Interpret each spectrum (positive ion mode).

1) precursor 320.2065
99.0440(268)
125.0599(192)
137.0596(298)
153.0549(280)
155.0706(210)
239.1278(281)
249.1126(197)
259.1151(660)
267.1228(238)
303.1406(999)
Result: Best ion formula, uncertain: C15H30NO6+. Another ion of the same compound would help confirm this. Some main peaks are unassigned, so the spectrum may be mixed. tR 1.1 min.

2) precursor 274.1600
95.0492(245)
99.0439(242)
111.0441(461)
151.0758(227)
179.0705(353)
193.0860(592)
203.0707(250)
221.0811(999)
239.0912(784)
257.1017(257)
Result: Unassigned. tR 1.1 min.

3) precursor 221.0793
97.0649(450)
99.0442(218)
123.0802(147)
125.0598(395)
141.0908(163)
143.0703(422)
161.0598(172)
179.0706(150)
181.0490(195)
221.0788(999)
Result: Best ion formula, uncertain: C10H14NaO4+. tR 1.1 min.
Assigned peaks: 221.0788 C10H14NaO4+ precursor | 179.0706 C10H11O3+ | 161.0598 C10H9O2+ | 143.0703 C7H11O3+ | 141.0908 C8H13O2+ | 125.0598 C7H9O2+ | 99.0442 C5H7O2+ | 97.0649 C6H9O+

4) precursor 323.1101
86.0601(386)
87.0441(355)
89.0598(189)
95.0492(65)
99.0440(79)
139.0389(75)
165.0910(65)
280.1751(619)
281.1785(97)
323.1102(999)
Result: Best ion formula, uncertain: C16H19O7+. The call may need more than this one scan. tR 1.1 min.

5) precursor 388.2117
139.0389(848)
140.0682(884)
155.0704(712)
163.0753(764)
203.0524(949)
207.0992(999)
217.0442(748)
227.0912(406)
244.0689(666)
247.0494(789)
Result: Best ion formula, uncertain: C22H30NO5+. This scan alone may not settle the call. tR 1.2 min.

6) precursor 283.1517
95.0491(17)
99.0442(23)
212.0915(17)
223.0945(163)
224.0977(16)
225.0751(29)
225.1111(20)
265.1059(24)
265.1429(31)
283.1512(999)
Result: C13H24NaO5+; most likely C13H24O5 as [M+Na]+. No structure assigned. tR 1.2 min.
Assigned peaks: 283.1512 C13H24NaO5+ precursor | 265.1429 C13H22NaO4+ | 223.0945 C10H16NaO4+ | 99.0442 C5H7O2+ | 95.0491 C6H7O+

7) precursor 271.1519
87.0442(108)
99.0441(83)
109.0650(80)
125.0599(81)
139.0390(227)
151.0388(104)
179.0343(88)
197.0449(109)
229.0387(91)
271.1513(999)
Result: Best ion formula, uncertain: C12H24NaO5+. tR 1.2 min.

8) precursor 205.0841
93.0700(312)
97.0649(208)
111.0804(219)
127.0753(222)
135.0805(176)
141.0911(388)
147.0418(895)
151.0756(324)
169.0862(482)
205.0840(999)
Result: Best ion formula, uncertain: C10H14NaO3+. This scan alone may not settle the call. tR 1.2 min.
Assigned peaks: 205.0840 C10H14NaO3+ precursor | 169.0862 C9H13O3+ | 151.0756 C9H11O2+ | 147.0418 C7H8NaO2+ | 141.0911 C8H13O2+ | 127.0753 C7H11O2+ | 111.0804 C7H11O+ | 97.0649 C6H9O+ | 93.0700 C7H9+

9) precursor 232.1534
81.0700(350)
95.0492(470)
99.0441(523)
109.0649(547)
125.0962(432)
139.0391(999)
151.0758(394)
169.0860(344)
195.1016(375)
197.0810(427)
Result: C11H22NO4+; most likely C11H18O4 as [M+NH4]+. No structure assigned. tR 1.2 min.
Assigned peaks: 169.0860 C9H13O3+ | 151.0758 C9H11O2+ | 109.0649 C7H9O+ | 99.0441 C5H7O2+ | 95.0492 C6H7O+ | 81.0700 C6H9+

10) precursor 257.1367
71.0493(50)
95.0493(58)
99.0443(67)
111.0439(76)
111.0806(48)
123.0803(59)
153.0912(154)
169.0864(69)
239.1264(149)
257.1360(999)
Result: Neutral losses: H2O to 239.1264. tR 1.2 min.

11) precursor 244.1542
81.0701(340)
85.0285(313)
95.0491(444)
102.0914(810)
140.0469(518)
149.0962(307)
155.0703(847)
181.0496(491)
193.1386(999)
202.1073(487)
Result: Best ion formula, uncertain: C12H22NO4+. tR 1.2 min.
Assigned peaks: 202.1073 C9H16NO4+ | 155.0703 C8H11O3+ | 140.0469 C7H8O3+• | 95.0491 C6H7O+ | 85.0285 C4H5O2+ | 81.0701 C6H9+

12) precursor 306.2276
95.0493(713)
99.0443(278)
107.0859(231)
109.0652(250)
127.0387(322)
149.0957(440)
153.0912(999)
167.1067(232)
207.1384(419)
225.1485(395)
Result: Best ion formula, uncertain: C15H32NO5+. Another ion of the same compound would help confirm this. tR 1.3 min.
Assigned peaks: 225.1485 C13H21O3+ | 207.1384 C13H19O2+ | 167.1067 C10H15O2+ | 153.0912 C9H13O2+ | 127.0387 C6H7O3+ | 109.0652 C7H9O+ | 107.0859 C8H11+ | 99.0443 C5H7O2+ | 95.0493 C6H7O+

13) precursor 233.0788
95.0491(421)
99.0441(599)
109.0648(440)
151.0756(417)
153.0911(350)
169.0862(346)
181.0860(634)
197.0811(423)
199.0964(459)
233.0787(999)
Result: C11H14NaO4+; most likely C11H14O4 as [M+Na]+. No structure assigned. tR 1.3 min.
Assigned peaks: 233.0787 C11H14NaO4+ precursor | 197.0811 C10H13O4+ | 181.0860 C10H13O3+ | 169.0862 C9H13O3+ | 153.0911 C9H13O2+ | 151.0756 C9H11O2+ | 109.0648 C7H9O+ | 99.0441 C5H7O2+ | 95.0491 C6H7O+

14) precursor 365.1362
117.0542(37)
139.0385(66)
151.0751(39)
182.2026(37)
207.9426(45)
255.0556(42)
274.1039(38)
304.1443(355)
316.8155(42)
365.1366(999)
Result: Best ion formula, uncertain: C20H22NaO5+. This scan alone may not settle the call. tR 1.3 min.
Assigned peaks: 365.1366 C20H22NaO5+ precursor | 304.1443 C19H21NaO2+• | 151.0751 C9H11O2+ | 139.0385 C7H7O3+ | 117.0542 C5H9O3+

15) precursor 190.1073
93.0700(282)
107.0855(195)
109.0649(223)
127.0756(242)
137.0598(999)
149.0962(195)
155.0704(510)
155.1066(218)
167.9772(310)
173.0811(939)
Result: C8H16NO4+; most likely C8H12O4 as [M+NH4]+. No structure assigned. tR 1.3 min.
Assigned peaks: 173.0811 C8H13O4+ | 155.0704 C8H11O3+ | 137.0598 C8H9O2+ | 127.0756 C7H11O2+ | 109.0649 C7H9O+ | 93.0700 C7H9+

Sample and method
Organism: Homo sapiens
Instrument: Q Exactive
Study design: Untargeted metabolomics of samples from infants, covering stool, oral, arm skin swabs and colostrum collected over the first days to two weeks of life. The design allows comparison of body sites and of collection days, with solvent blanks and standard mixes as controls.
Time: day 2
Extract: ethanol-water (9:1)
Material: oral cavity swab
Method: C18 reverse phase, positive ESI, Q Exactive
